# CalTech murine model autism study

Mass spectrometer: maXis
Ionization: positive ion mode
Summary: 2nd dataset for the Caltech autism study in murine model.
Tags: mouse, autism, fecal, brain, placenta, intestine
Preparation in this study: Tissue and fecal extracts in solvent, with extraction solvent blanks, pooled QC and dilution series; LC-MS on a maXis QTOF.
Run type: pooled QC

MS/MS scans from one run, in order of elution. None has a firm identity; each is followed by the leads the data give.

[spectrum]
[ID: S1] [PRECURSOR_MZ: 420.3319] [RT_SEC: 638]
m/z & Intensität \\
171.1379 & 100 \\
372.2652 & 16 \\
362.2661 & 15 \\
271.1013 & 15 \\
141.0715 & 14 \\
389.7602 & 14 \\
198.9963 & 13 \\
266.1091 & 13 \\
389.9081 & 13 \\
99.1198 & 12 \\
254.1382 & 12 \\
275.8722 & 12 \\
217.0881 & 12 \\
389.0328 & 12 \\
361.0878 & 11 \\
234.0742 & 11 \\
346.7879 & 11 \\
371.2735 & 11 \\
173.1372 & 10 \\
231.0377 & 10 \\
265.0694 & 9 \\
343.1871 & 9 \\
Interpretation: [M+NH4]+ of C22H42O6; a weak lead is Triethylene glycol bis(2-ethylhexanoate), CCCCC(CC)C(=O)OCCOCCOCCOC(=O)C(CC)CCCC or something close to it. Much of the strong signal is not assigned to this ion.

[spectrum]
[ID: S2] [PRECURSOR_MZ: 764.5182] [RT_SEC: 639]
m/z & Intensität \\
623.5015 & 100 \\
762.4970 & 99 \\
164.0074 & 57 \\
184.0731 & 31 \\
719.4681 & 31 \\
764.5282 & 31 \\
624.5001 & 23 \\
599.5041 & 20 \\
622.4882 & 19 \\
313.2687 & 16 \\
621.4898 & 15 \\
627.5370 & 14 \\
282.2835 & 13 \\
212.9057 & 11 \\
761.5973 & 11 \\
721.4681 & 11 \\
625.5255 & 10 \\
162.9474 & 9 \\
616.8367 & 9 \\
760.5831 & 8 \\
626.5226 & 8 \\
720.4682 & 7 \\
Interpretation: Tentative composition C43H75NO8P+. (p = 0.80).
Peaks:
  184.0731 C5H15NO4P+
  599.5041 C39H67O4+
  621.4898 C41H65O4+
  623.5015 C41H67O4+
  627.5370 C41H71O4+
  719.4681 C41H68O8P+ loss of C2H7N
  764.5282 C43H75NO8P+ (precursor)

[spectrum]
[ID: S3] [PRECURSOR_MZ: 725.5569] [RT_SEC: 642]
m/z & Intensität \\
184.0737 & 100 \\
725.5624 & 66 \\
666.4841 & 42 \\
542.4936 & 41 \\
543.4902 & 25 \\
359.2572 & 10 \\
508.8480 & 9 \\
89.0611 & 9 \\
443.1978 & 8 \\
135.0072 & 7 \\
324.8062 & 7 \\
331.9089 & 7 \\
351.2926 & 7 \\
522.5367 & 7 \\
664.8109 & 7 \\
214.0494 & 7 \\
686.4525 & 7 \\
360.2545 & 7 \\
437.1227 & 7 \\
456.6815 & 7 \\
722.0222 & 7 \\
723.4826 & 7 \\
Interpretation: Tentative composition C41H78N2O6P+. (p = 0.69).
Peaks:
  184.0737 C5H15NO4P+
  214.0494 C12H8NO3+
  359.2572 C23H35O3+
  360.2545 C22H34NO3+
  542.4936 C36H64NO2+
  666.4841 C38H69NO6P+ loss of C3H9N
  725.5624 C41H78N2O6P+ (precursor)

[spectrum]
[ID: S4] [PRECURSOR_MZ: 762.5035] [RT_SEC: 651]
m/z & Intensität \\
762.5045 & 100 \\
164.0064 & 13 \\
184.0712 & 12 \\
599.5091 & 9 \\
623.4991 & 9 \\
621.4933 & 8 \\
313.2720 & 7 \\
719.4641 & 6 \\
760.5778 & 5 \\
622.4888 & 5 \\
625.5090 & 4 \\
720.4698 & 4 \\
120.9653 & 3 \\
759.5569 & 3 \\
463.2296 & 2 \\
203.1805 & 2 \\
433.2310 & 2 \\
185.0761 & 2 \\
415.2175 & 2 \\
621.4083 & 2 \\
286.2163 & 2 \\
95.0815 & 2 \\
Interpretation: Tentative composition C41H74NNaO8P+. (p = 0.81).
Peaks:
  203.1805 C15H23+
  286.2163 C19H28NO+
  313.2720 C19H37O3+
  621.4083 C39H58O4P+
  622.4888 C35H70NNaO4P+
  719.4641 C39H69NaO8P+ loss of C2H5N
  762.5045 C41H74NNaO8P+ (precursor)

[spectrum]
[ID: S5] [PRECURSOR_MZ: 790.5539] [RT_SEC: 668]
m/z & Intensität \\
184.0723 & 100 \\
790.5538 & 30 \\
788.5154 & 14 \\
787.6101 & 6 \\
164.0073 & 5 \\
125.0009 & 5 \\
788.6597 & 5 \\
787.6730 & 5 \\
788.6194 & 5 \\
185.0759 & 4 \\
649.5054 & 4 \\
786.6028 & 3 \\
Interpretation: Likely formula C42H80NO10P ([M+H]+, ion C42H81NO10P+). (p = 0.86).
Peaks:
  125.0009 C2H6O4P+
  184.0723 C5H15NO4P+
  790.5538 C42H81NO10P+ (precursor)

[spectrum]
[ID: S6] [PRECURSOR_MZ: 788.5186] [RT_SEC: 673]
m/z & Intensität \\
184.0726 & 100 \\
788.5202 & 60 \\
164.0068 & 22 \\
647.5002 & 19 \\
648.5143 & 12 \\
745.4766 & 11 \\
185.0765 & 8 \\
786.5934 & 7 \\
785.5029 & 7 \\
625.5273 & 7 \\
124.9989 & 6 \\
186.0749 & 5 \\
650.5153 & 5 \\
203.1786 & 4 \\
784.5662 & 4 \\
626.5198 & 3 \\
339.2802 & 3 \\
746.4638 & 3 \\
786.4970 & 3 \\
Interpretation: Tentative composition C43H76NNaO8P+. (p = 0.59).
Peaks:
  164.0068 C2H8NNaO4P+
  625.5273 C38H74O4P+
  745.4766 C41H71NaO8P+ loss of C2H5N
  788.5202 C43H76NNaO8P+ (precursor)

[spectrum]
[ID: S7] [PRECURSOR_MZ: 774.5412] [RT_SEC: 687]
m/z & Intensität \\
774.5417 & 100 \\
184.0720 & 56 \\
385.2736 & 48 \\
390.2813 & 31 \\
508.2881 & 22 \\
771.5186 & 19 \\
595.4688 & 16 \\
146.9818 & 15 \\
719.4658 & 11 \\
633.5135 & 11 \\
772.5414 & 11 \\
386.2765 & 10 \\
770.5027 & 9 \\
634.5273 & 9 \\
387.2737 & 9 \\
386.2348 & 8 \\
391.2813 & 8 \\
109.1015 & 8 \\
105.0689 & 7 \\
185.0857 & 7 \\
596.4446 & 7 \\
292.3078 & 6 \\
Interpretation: Ion formula C45H77NO7P+; adduct and structure open.

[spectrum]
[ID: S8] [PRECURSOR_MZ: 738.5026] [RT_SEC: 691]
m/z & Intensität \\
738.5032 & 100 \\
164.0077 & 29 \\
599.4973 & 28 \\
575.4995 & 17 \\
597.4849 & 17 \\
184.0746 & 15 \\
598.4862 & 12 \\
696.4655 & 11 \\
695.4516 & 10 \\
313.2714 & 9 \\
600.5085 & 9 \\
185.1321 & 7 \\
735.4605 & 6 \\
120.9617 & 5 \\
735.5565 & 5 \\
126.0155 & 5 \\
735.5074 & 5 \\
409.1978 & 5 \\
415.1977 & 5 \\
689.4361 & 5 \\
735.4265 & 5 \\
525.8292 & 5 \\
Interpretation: Tentative composition C39H74NNaO8P+. (p = 0.75).
Peaks:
  126.0155 C3H5NNaO3+
  164.0077 C2H8NNaO4P+
  184.0746 C12H10NO+
  185.1321 C14H17+
  313.2714 C19H37O3+
  598.4862 C38H64NO4+
  599.4973 C37H68NaO4+
  738.5032 C39H74NNaO8P+ (precursor)
